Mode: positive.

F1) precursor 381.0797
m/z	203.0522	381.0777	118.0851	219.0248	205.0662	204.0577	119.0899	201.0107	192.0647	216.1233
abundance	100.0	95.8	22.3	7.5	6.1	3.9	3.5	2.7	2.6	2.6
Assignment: Ion formula C15H18NaO10+; adduct and structure open. This scan alone may not settle the call. It comes off at 0.2 min.
Peaks: 203.0522 C6H12NaO6+ | 381.0777 C15H18NaO10+ (precursor)

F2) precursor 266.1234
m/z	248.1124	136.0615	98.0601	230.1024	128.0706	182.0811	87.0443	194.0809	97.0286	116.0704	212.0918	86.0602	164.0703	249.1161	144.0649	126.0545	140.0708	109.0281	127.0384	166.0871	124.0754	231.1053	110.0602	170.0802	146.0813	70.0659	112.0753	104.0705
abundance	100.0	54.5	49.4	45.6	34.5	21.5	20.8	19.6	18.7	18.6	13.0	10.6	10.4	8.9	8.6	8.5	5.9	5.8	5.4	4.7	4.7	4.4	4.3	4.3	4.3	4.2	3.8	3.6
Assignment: Ion C10H20NO7+, likely [M+H]+ of C10H19NO7; structure open. It comes off at 0.3 min.
Peaks: 70.0659 C4H8N+ | 86.0602 C4H8NO+ | 87.0443 C4H7O2+ | 97.0286 C5H5O2+ | 98.0601 C5H8NO+ | 109.0281 C6H5O2+ | 110.0602 C6H8NO+ | 116.0704 C5H10NO2+ | 124.0754 C7H10NO+ | 126.0545 C6H8NO2+ | 127.0384 C6H7O3+ | 128.0706 C6H10NO2+ | 140.0708 C7H10NO2+ | 144.0649 C6H10NO3+ | 146.0813 C6H12NO3+ | 164.0703 C9H10NO2+ | 170.0802 C8H12NO3+ (C2H8O4 lost) | 182.0811 C9H12NO3+ (CH8O4 lost) | 194.0809 C10H12NO3+ (H8O4 lost) | 212.0918 C10H14NO4+ (3 H2O lost) | 230.1024 C10H16NO5+ (2 H2O lost) | 248.1124 C10H18NO6+ (H2O lost)
Ranked candidates for C10H19NO7 [M+H]+: 1-[(3-carboxypropyl)amino]-1-deoxy-fructofuranose, O=C(O)CCCNCC1(O)OC(CO)C(O)C1O, p=0.19 | O=C(O)CCCNCC1(O)OCC(O)C(O)C1O, p=0.07 | O=CC(NCCCC(=O)O)C(O)C(O)C(O)CO (in silico), p=0.04 | O=C(O)CCCNC1C(O)OC(CO)C(O)C1O, p=0.04 | something else, p=0.66

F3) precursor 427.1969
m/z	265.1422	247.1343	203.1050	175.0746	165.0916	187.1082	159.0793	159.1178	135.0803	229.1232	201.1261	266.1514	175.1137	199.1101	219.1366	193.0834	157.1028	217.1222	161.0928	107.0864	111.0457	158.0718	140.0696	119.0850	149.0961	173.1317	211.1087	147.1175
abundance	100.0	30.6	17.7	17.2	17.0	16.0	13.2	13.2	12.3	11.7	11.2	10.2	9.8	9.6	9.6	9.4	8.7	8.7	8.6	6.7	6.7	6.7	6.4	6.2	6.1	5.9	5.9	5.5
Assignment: Ion C21H31O9+, likely [M+H]+ of C21H30O9; structure open. This scan alone may not settle the call. It comes off at 1.8 min.
Peaks: 119.0850 C9H11+ | 135.0803 C9H11O+ | 147.1175 C11H15+ | 149.0961 C10H13O+ | 159.0793 C11H11O+ | 165.0916 C10H13O2+ | 173.1317 C13H17+ | 175.0746 C11H11O2+ | 217.1222 C14H17O2+ | 265.1422 C15H21O4+ | 266.1514 C15H22O4+•

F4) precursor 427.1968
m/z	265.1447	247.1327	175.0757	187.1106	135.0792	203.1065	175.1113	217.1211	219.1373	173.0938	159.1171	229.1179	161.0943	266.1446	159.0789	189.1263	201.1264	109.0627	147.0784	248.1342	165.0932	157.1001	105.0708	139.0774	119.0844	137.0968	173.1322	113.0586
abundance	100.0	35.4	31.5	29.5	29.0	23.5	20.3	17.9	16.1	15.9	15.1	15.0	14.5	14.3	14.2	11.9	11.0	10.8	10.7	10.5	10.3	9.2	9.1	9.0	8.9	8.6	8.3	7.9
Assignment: Ion formula C21H31O9+; adduct and structure open. This scan alone may not settle the call. It comes off at 1.9 min.

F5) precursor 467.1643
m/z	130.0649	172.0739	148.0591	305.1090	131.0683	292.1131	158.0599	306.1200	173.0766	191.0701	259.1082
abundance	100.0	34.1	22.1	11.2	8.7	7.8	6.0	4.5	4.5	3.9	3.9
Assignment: [M+H]+ of C21H26N2O10; a weak lead is COC(=O)CC(NC(=O)Cc1cn(C2OC(CO)C(O)C(O)C2O)c2ccccc12)C(=O)O or something close to it. Class: Nucleoside and nucleotide analogues. It comes off at 2.6 min.
Peaks: 130.0649 C9H8N+ | 158.0599 C10H8NO+ | 305.1090 C12H19NO8+•
Ranked candidates for C21H26N2O10 [M+H]+: COC(=O)CC(NC(=O)Cc1cn(C2OC(CO)C(O)C(O)C2O)c2ccccc12)C(=O)O, p=0.11 | COC(=O)C(CC(=O)O)NC(=O)Cc1cn(C2OC(CO)C(O)C(O)C2O)c2ccccc12, p=0.05 | something else, p=0.84

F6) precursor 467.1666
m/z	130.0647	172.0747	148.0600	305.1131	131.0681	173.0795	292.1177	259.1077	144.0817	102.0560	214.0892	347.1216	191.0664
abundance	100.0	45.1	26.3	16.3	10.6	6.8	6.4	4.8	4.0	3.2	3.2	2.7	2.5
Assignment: [M+H]+ of C21H26N2O10; a weak lead is COC(=O)CC(NC(=O)Cc1cn(C2OC(CO)C(O)C(O)C2O)c2ccccc12)C(=O)O or something close to it. It comes off at 2.7 min.
Peaks: 130.0647 C9H8N+ | 148.0600 C5H10NO4+ | 172.0747 C11H10NO+ | 259.1077 C14H15N2O3+ | 292.1177 C15H18NO5+ | 305.1131 C15H17N2O5+
Ranked candidates for C21H26N2O10 [M+H]+: COC(=O)CC(NC(=O)Cc1cn(C2OC(CO)C(O)C(O)C2O)c2ccccc12)C(=O)O, p=0.11 | COC(=O)C(CC(=O)O)NC(=O)Cc1cn(C2OC(CO)C(O)C(O)C2O)c2ccccc12, p=0.05 | something else, p=0.84

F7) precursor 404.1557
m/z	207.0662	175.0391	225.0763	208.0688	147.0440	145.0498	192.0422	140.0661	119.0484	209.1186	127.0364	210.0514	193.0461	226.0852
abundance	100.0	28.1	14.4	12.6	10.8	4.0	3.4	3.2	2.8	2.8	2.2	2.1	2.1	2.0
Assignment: Best ion formula, uncertain: C17H26NO10+. This spectrum alone may not be enough to confirm it. It comes off at 2.9 min.

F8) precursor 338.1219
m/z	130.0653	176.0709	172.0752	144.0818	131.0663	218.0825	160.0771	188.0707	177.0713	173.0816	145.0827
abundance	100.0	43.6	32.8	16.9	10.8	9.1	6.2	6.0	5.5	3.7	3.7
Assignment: [M+H]+ of C16H19NO7; a weak lead is N-glucopyranosyl indole-3-acetic acid, O=C(O)Cc1cn(C2OC(CO)C(O)C(O)C2O)c2ccccc12 or something close to it. It comes off at 3.0 min.
Peaks: 130.0653 C9H8N+ | 172.0752 C11H10NO+ | 176.0709 C10H10NO2+ | 188.0707 C11H10NO2+
Ranked candidates for C16H19NO7 [M+H]+: N-glucopyranosyl indole-3-acetic acid, O=C(O)Cc1cn(C2OC(CO)C(O)C(O)C2O)c2ccccc12, p=0.39 | something else, p=0.61

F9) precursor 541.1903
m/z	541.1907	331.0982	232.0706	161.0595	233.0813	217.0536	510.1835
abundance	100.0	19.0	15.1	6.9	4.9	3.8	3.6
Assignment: Best ion formula, uncertain: C23H34NaO13+. It comes off at 3.0 min.
Peaks: 161.0595 C10H9O2+ | 232.0706 C11H13NaO4+• | 233.0813 C13H13O4+ | 331.0982 C12H20NaO9+ | 541.1907 C23H34NaO13+ (precursor)

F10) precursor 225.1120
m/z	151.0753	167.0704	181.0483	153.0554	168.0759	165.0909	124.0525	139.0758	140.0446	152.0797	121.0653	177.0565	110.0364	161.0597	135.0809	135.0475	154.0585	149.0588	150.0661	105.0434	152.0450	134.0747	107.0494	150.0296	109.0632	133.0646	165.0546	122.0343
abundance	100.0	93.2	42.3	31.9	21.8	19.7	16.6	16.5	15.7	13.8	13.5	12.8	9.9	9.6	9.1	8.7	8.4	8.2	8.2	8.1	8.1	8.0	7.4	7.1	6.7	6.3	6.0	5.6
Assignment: Ion formula C12H17O4+; adduct and structure open. It comes off at 3.1 min.
Peaks: 107.0494 C7H7O+ | 121.0653 C8H9O+ | 124.0525 C7H8O2+• | 133.0646 C9H9O+ (C3H8O3 lost) | 135.0809 C9H11O+ (C3H6O3 lost) | 139.0758 C8H11O2+ (C4H6O2 lost) | 149.0588 C9H9O2+ (C3H8O2 lost) | 151.0753 C9H11O2+ (C3H6O2 lost) | 153.0554 C8H9O3+ (C4H8O lost) | 161.0597 C10H9O2+ (C2H8O2 lost) | 165.0546 C9H9O3+ (C3H8O lost) | 165.0909 C10H13O2+ (C2H4O2 lost) | 167.0704 C9H11O3+ (C3H6O lost)
Ranked candidates for C12H18O5 [M+H-H2O]+: 1-(2,4,5-trimethoxyphenyl)propane-1,2-diol, COc1cc(OC)c(C(O)C(C)O)cc1OC, p=0.20 | something else, p=0.80

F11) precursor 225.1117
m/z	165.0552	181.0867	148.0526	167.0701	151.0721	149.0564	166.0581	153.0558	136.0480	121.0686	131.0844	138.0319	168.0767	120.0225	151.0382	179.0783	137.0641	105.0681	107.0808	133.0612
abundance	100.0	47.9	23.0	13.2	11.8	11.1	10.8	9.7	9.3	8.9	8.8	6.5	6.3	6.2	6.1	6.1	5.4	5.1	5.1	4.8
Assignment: Best ion formula, uncertain: C12H17O4+. It comes off at 3.4 min.
Peaks: 131.0844 C10H11+ (C2H6O4 lost) | 148.0526 C9H8O2+• | 151.0382 C8H7O3+ (C4H10O lost) | 165.0552 C9H9O3+ (C3H8O lost) | 167.0701 C9H11O3+ (C3H6O lost) | 181.0867 C10H13O3+ (C2H4O lost)

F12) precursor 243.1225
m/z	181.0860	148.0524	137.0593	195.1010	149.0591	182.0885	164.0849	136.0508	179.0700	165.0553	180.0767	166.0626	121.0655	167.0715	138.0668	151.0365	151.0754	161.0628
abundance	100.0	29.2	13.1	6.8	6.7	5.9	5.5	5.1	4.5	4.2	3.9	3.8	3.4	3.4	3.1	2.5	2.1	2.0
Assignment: Tentatively COc1cc(CC(O)CO)cc(OC)c1OC (C12H18O5, [M+H]+). Class: Phenol ethers. It comes off at 3.4 min.
Peaks: 137.0593 C8H9O2+ | 148.0524 C9H8O2+• | 149.0591 C9H9O2+ (C3H10O3 lost) | 165.0553 C9H9O3+ (C3H10O2 lost) | 179.0700 C10H11O3+ (C2H8O2 lost) | 181.0860 C10H13O3+ (C2H6O2 lost) | 195.1010 C11H15O3+ (CH4O2 lost)
Ranked candidates for C12H18O5 [M+H]+: COc1cc(CC(O)CO)cc(OC)c1OC, p=0.61 | something else, p=0.39

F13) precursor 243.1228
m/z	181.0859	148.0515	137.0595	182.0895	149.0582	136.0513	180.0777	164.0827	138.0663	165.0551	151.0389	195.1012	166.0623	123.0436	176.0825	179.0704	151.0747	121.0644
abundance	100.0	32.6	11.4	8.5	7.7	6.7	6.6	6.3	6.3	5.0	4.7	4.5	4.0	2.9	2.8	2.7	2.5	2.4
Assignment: Tentatively COc1cc(CC(O)CO)cc(OC)c1OC (C12H18O5, [M+H]+). Class: Phenol ethers. It comes off at 3.5 min.
Peaks: 137.0595 C8H9O2+ | 148.0515 C9H8O2+• | 165.0551 C9H9O3+ (C3H10O2 lost) | 181.0859 C10H13O3+ (C2H6O2 lost) | 195.1012 C11H15O3+ (CH4O2 lost)
Ranked candidates for C12H18O5 [M+H]+: COc1cc(CC(O)CO)cc(OC)c1OC, p=0.61 | something else, p=0.39

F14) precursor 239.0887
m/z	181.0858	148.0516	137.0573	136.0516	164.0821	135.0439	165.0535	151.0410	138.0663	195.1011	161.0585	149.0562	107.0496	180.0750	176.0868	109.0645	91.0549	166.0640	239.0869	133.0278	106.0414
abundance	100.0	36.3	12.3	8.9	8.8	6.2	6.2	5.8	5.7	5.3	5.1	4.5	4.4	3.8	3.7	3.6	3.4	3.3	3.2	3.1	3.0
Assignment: Ion C10H16NaO5+, likely [M+Na]+ of C10H16O5; structure open. Another ion of the same compound would help confirm this. It comes off at 3.5 min.
Peaks: 107.0496 C7H7O+ | 135.0439 C8H7O2+ | 137.0573 C6H10NaO2+ | 148.0516 C9H8O2+• | 161.0585 C10H9O2+ (H7NaO3 lost) | 165.0535 C9H9O3+ (CH7NaO2 lost) | 181.0858 C10H13O3+ (H3NaO2 lost) | 239.0869 C10H16NaO5+ (precursor)

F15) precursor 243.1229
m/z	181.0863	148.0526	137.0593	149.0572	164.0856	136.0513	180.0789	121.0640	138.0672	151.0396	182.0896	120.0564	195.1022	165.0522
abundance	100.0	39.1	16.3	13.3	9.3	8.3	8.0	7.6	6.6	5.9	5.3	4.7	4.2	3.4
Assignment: Tentatively COc1cc(CC(O)CO)cc(OC)c1OC (C12H18O5, [M+H]+). Class: Phenol ethers. It comes off at 3.8 min.
Peaks: 121.0640 C8H9O+ | 137.0593 C8H9O2+ | 148.0526 C9H8O2+• | 181.0863 C10H13O3+ (C2H6O2 lost) | 195.1022 C11H15O3+ (CH4O2 lost)
Ranked candidates for C12H18O5 [M+H]+: COc1cc(CC(O)CO)cc(OC)c1OC, p=0.61 | something else, p=0.39

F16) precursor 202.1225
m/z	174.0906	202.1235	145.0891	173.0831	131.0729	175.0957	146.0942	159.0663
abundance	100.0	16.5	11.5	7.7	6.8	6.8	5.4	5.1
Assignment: [M+H]+ of C13H15NO; a weak lead is 6-ethoxy-2,4-dimethylquinoline, CCOc1ccc2nc(C)cc(C)c2c1 or something close to it. Class: Quinolines and derivatives. It comes off at 3.8 min.
Peaks: 145.0891 C10H11N+• | 174.0906 C11H12NO+ (C2H4 lost) | 202.1235 C13H16NO+ (precursor)
Ranked candidates for C13H15NO [M+H]+: 6-ethoxy-2,4-dimethylquinoline, CCOc1ccc2nc(C)cc(C)c2c1, p=0.46 | something else, p=0.54

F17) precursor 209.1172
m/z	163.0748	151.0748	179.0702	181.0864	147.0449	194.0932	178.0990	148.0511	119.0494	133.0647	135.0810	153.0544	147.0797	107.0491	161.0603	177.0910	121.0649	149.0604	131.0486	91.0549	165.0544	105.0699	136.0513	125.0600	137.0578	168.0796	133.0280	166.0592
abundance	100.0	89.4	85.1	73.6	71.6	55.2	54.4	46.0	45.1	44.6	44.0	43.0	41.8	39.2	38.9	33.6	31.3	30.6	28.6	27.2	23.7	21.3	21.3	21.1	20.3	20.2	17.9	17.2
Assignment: Ion C12H17O3+, likely [M+H]+ of C12H16O3; structure open. It comes off at 3.9 min.
Peaks: 91.0549 C7H7+ | 105.0699 C8H9+ | 107.0491 C7H7O+ | 119.0494 C8H7O+ (C4H10O2 lost) | 121.0649 C8H9O+ (C4H8O2 lost) | 125.0600 C7H9O2+ (C5H8O lost) | 131.0486 C9H7O+ (C3H10O2 lost) | 133.0647 C9H9O+ (C3H8O2 lost) | 135.0810 C9H11O+ (C3H6O2 lost) | 136.0513 C8H8O2+• | 147.0797 C10H11O+ (C2H6O2 lost) | 148.0511 C9H8O2+• | 149.0604 C9H9O2+ (C3H8O lost) | 151.0748 C9H11O2+ (C3H6O lost) | 153.0544 C8H9O3+ (C4H8 lost) | 161.0603 C10H9O2+ (C2H8O lost) | 163.0748 C10H11O2+ (C2H6O lost) | 165.0544 C9H9O3+ (C3H8 lost) | 177.0910 C11H13O2+ (CH4O lost) | 178.0990 C11H14O2+• | 179.0702 C10H11O3+ (C2H6 lost) | 181.0864 C10H13O3+ (C2H4 lost) | 194.0932 C11H14O3+•
Ranked candidates for C12H16O3 [M+H]+: Isoelemicin, CC=Cc1cc(OC)c(OC)c(OC)c1, p=0.25 | alpha-Asarone, CC=Cc1cc(OC)c(OC)cc1OC, p=0.17 | something else, p=0.58

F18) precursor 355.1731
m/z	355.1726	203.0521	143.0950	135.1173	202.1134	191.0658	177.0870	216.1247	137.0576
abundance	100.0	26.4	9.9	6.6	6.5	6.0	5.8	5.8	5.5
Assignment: Ion C16H28NaO7+, likely [M+Na]+ of C16H28O7; structure open. Another ion of the same compound would help confirm this. It comes off at 4.0 min.
Peaks: 135.1173 C10H15+ | 137.0576 C6H10NaO2+ | 203.0521 C6H12NaO6+ | 355.1726 C16H28NaO7+ (precursor)

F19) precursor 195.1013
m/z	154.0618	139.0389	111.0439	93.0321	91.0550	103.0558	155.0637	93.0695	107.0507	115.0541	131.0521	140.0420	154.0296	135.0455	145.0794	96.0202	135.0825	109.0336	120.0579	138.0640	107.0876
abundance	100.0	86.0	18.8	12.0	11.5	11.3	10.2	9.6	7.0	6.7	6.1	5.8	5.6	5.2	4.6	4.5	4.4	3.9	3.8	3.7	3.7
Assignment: Neutral losses: C4H8 to 139.0389. Low-mass fragments fit 139.0389 C7H7O3+, 111.0439 C6H7O2+, 93.0695 C7H9+. Tentative formulas, best first: C11H15O3+ (score 0.46, explains 47%). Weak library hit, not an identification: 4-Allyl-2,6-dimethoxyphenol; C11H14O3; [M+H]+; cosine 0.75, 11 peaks. It comes off at 4.1 min.

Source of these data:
Source given for the study: food metagenome
Instrument: maXis
Extract: ethanol-water (19:1)
Method: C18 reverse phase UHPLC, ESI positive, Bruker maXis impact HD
Setting: solid material, frozen
Food category: food_source_plant
Material: Nutmeg_dried
Dataset: GFOP - Food - Beverage - Data set 1
Keywords: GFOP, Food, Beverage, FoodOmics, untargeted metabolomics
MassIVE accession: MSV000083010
